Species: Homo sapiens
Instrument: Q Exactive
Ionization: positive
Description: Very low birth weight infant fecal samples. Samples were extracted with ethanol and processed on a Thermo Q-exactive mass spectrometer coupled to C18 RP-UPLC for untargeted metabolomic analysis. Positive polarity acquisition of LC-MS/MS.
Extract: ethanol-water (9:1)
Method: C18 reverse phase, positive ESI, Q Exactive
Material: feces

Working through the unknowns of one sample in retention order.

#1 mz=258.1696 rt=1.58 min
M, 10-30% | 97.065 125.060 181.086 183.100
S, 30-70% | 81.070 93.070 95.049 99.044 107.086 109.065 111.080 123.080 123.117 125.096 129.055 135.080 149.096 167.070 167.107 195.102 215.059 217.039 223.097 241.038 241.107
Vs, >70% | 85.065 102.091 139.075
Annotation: Best ion formula, uncertain: C13H24NO4+.
Assigned peaks: 195.102: C11H15O3+ loss of C2H9NO; 181.086: C10H13O3+ loss of C3H11NO; 167.107: C10H15O2+ loss of C3H9NO2; 149.096: C10H13O+; 139.075: C8H11O2+; 135.080: C9H11O+; 129.055: C6H9O3+; 125.096: C8H13O+; 125.060: C7H9O2+; 123.117: C9H15+; 123.080: C8H11O+; 111.080: C7H11O+; 109.065: C7H9O+; 107.086: C8H11+; 99.044: C5H7O2+; 97.065: C6H9O+; 95.049: C6H7O+; 93.070: C7H9+; 85.065: C5H9O+; 81.070: C6H9+

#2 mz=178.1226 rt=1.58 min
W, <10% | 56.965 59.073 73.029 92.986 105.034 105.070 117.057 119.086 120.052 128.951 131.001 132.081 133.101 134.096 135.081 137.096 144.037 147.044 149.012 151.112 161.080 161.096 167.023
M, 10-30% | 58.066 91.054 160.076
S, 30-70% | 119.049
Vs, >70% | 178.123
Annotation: Ion C11H16NO+, likely [M]+ of C11H16NO; structure open.
Assigned peaks: 178.123: precursor; 161.096: C11H13O+ loss of NH3; 137.096: C9H13O+ loss of C2H3N; 134.096: C9H12N+ loss of C2H4O; 133.101: C10H13+ loss of CH3NO; 132.081: C9H10N+ loss of C2H6O; 119.086: C9H11+ loss of C2H5NO; 119.049: C8H7O+ loss of C3H9N; 91.054: C7H7+ loss of C4H9NO; 58.066: C3H8N+
Candidates for C11H16NO [M]+, with the chance of each: (2-formylphenyl)methyl-trimethylazanium, C[N+](C)(C)Cc1ccccc1C=O 19%; (3-formylphenyl)methyl-trimethylazanium, C[N+](C)(C)Cc1cccc(C=O)c1 5%; trimethyl(phenacyl)azanium, C[N+](C)(C)CC(=O)c1ccccc1 3%; not listed 73%

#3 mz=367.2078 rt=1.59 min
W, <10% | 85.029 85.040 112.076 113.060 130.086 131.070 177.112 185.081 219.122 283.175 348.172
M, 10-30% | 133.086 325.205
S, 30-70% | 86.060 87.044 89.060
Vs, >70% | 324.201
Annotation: Neutral losses: HNCO to 324.201. Fragments with one fitting formula: 89.060 C4H9O2+, 87.044 C4H7O2+, 86.060 C4H8NO+. Often a marker: 89.060 (polyethylene glycol unit); isomers are possible. Candidate ion formulas, none certain: C15H31N2O8+ (score 0.09, explains 90%). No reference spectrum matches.

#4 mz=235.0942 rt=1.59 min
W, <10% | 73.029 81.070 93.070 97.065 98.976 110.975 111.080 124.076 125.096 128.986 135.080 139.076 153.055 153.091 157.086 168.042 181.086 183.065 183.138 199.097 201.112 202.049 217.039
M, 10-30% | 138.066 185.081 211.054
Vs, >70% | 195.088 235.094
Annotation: Best ion formula, uncertain: C11H16NaO4+. A better scan would help confirm this.

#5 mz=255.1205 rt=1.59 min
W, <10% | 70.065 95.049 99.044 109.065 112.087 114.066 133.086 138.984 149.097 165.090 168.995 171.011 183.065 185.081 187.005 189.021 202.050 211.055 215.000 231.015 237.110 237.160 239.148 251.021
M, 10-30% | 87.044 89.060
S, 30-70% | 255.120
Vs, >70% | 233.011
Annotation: Best ion formula, uncertain: C11H20NaO5+. A better scan would help confirm this.

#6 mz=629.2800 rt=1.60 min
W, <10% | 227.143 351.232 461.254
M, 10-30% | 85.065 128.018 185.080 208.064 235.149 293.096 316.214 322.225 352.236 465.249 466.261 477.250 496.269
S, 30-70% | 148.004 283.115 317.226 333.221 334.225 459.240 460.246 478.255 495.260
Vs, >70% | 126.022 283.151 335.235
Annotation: Best ion formula, uncertain: C26H49N2O11S2+.
Assigned peaks: 495.260: C23H43O9S+; 466.261: C25H40NO5S+; 227.143: C16H19O+; 208.064: C7H14NO4S+; 185.080: C9H13O4+; 128.018: C5H6NOS+; 126.022: C2H8NO3S+; 85.065: C5H9O+

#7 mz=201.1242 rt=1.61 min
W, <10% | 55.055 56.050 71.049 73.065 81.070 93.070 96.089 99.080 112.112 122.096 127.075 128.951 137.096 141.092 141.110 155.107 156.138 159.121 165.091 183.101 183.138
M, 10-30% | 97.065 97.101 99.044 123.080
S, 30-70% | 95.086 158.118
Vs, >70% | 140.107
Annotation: Ion formula C9H17N2O3+; adduct and structure open. A better scan would help confirm this.
Assigned peaks: 158.118: C8H16NO2+ loss of HNCO; 140.107: C8H14NO+ loss of CH3NO2; 123.080: C8H11O+ loss of CH6N2O2; 122.096: C8H12N+ loss of CH5NO3; 99.080: C6H11O+; 99.044: C5H7O2+; 97.101: C7H13+; 97.065: C6H9O+; 95.086: C7H11+; 93.070: C7H9+; 81.070: C6H9+; 71.049: C4H7O+; 56.050: C3H6N+; 55.055: C4H7+

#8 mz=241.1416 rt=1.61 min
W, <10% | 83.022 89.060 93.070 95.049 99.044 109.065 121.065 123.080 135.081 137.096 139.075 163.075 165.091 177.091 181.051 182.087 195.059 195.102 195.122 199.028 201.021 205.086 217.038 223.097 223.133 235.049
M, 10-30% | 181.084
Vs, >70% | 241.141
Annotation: Fragments with one fitting formula: 93.070 C7H9+, 89.060 C4H9O2+. Formula: undetermined. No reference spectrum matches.

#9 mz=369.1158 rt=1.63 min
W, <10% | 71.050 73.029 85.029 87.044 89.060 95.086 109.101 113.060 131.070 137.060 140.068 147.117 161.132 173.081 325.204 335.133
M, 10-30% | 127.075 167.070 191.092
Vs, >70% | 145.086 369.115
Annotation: Ion C15H22NaO9+, likely [M+Na]+ of C15H22O9; structure open. A better scan would help confirm this.
Assigned peaks: 369.115: precursor; 191.092: C8H15O5+; 167.070: C9H11O3+; 161.132: C12H17+; 145.086: C7H13O3+; 137.060: C8H9O2+; 131.070: C6H11O3+; 127.075: C7H11O2+; 87.044: C4H7O2+; 85.029: C4H5O2+; 71.050: C4H7O+

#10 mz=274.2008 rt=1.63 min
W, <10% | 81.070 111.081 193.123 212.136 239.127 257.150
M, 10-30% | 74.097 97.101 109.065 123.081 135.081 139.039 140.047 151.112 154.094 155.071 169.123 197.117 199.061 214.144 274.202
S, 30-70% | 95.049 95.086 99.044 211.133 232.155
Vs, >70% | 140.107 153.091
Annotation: Best ion formula, uncertain: C14H28NO4+. A better scan would help confirm this.
Assigned peaks: 274.202: precursor; 232.155: C11H22NO4+ loss of C3H6; 214.144: C11H20NO3+ loss of C3H8O; 211.133: C12H19O3+ loss of C2H9NO; 197.117: C11H17O3+ loss of C3H11NO; 193.123: C12H17O2+ loss of C2H11NO2; 169.123: C10H17O2+; 140.047: C7H8O3+•; 139.039: C7H7O3+; 135.081: C9H11O+; 123.081: C8H11O+; 111.081: C7H11O+; 109.065: C7H9O+; 99.044: C5H7O2+; 97.101: C7H13+; 95.086: C7H11+; 95.049: C6H7O+; 81.070: C6H9+

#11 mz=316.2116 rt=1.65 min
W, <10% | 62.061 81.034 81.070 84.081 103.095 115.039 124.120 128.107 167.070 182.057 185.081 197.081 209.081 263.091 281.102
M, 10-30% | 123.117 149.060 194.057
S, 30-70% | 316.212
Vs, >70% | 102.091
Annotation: Ion C16H30NO5+, likely [M+H]+ of C16H29NO5; structure open. A better scan would help confirm this.
Assigned peaks: 316.212: precursor; 149.060: C9H9O2+; 123.117: C9H15+; 115.039: C5H7O3+; 102.091: C5H12NO+; 81.070: C6H9+; 62.061: C2H8NO+
Candidates for C16H29NO5 [M+H]+, with the chance of each: COC(=O)CCC(=O)OCCN1C(C)(C)CC(O)CC1(C)C 40%; C=C(CC(=O)OC)OOCCN1C(C)(C)CC(O)CC1(C)C 4%; not listed 56%

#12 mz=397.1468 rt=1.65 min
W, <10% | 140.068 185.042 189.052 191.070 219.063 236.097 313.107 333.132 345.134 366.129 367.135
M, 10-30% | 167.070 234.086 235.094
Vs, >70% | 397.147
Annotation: [M+Na]+ of C17H26O9; a weak lead is Dihydrosyringin, COc1cc(CCCO)cc(OC)c1OC1OC(CO)C(O)C(O)C1O or something close to it.
Assigned peaks: 397.147: precursor; 367.135: C16H24NaO8+ loss of CH2O; 235.094: C11H16NaO4+; 234.086: C11H15NaO4+•; 219.063: C10H12NaO4+; 191.070: C11H11O3+; 185.042: C6H10NaO5+; 167.070: C9H11O3+
Candidates for C17H26O9 [M+Na]+, with the chance of each: Dihydrosyringin, COc1cc(CCCO)cc(OC)c1OC1OC(CO)C(O)C(O)C1O 41%; not listed 59%

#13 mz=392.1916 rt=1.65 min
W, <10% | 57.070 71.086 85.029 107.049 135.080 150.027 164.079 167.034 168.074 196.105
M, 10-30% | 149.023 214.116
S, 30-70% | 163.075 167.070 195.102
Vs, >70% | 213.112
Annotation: [M+NH4]+ of C17H26O9; a weak lead is Dihydrosyringin, COc1cc(CCCO)cc(OC)c1OC1OC(CO)C(O)C(O)C1O or something close to it. Class: Organooxygen compounds.
Assigned peaks: 213.112: C11H17O4+; 195.102: C11H15O3+; 167.070: C9H11O3+; 163.075: C10H11O2+; 149.023: C8H5O3+; 135.080: C9H11O+; 107.049: C7H7O+
Candidates for C17H26O9 [M+NH4]+, with the chance of each: Dihydrosyringin, COc1cc(CCCO)cc(OC)c1OC1OC(CO)C(O)C(O)C1O 62%; not listed 38%

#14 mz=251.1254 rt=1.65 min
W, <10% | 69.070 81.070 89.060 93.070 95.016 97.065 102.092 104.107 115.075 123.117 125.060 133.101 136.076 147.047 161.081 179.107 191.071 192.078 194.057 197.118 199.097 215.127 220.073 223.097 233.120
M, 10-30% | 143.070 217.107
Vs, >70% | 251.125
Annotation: Ion C12H20NaO4+, likely [M+Na]+ of C12H20O4; structure open.

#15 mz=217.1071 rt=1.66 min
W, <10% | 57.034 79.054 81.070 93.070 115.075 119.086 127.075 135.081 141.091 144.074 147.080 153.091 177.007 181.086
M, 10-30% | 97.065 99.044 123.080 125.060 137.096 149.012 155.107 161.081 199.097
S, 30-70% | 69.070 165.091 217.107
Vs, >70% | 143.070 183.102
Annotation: Ion C10H17O5+, likely [M+H]+ of C10H16O5; structure open.
Assigned peaks: 217.107: precursor; 199.097: C10H15O4+ loss of H2O; 181.086: C10H13O3+ loss of 2 H2O; 161.081: C7H13O4+ loss of C3H4O; 155.107: C9H15O2+ loss of CH2O3; 153.091: C9H13O2+ loss of CH2O2 + H2O; 143.070: C7H11O3+ loss of C3H6O2; 141.091: C8H13O2+ loss of C2H4O3; 137.096: C9H13O+ loss of CH4O4; 135.081: C9H11O+ loss of CH6O4; 127.075: C7H11O2+ loss of C3H6O3; 125.060: C7H9O2+ loss of C3H8O3; 123.080: C8H11O+ loss of C2H6O4; 119.086: C9H11+ loss of CH6O5; 115.075: C6H11O2+; 99.044: C5H7O2+; 97.065: C6H9O+; 93.070: C7H9+; 81.070: C6H9+; 79.054: C6H7+; 69.070: C5H9+; 57.034: C3H5O+

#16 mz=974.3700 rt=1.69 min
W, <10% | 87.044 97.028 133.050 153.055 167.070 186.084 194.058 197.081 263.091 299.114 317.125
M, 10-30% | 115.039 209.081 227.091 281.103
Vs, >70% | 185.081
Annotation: Best ion formula, uncertain: C40H64NO26+.
Assigned peaks: 281.103: C14H17O6+; 227.091: C11H15O5+; 209.081: C11H13O4+; 197.081: C10H13O4+; 185.081: C9H13O4+; 153.055: C8H9O3+; 133.050: C5H9O4+; 115.039: C5H7O3+

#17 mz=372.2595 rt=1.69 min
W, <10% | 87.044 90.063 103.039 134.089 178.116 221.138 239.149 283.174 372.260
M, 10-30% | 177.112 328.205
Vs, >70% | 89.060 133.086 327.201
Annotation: Ion C16H38NO8+, likely [M+NH4]+ of C16H34O8; structure open. Class: Organooxygen compounds.
Assigned peaks: 372.260: precursor; 327.201: C14H31O8+ loss of C2H7N; 283.174: C12H27O7+ loss of C4H11NO; 239.149: C10H23O6+; 177.112: C8H17O4+; 133.086: C6H13O3+; 89.060: C4H9O2+
Candidates for C16H34O8 [M+NH4]+, with the chance of each: CCOCCOCCOCCOCCOCCOCCOCCO 30%; CCC(O)COCCOCCOCCOCCOCCOCCO 5%; not listed 65%

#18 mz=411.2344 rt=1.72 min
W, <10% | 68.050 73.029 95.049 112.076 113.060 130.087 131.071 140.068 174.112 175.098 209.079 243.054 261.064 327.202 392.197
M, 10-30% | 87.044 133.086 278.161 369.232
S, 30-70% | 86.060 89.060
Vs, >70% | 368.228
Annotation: Neutral losses: HNCO to 368.228. Fragments with one fitting formula: 89.060 C4H9O2+, 87.044 C4H7O2+, 86.060 C4H8NO+. Often a marker: 89.060 (polyethylene glycol unit); isomers are possible. Candidate ion formulas, none certain: C17H35N2O9+ (score 0.13, explains 78%). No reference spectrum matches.

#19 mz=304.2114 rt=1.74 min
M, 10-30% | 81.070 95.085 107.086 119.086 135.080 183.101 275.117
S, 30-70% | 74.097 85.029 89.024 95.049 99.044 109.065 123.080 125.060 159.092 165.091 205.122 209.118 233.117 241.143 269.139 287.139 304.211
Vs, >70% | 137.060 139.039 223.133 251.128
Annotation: Best ion formula, uncertain: C15H30NO5+. Another ion of the same compound would help confirm this.
Assigned peaks: 304.211: precursor; 241.143: C13H21O4+ loss of C2H9NO; 223.133: C13H19O3+ loss of C2H11NO2; 209.118: C12H17O3+ loss of C3H13NO2; 205.122: C13H17O2+ loss of C2H13NO3; 165.091: C10H13O2+; 139.039: C7H7O3+; 137.060: C8H9O2+; 135.080: C9H11O+; 125.060: C7H9O2+; 123.080: C8H11O+; 119.086: C9H11+; 109.065: C7H9O+; 107.086: C8H11+; 99.044: C5H7O2+; 95.085: C7H11+; 95.049: C6H7O+; 89.024: C3H5O3+; 85.029: C4H5O2+; 81.070: C6H9+; 74.097: C4H12N+
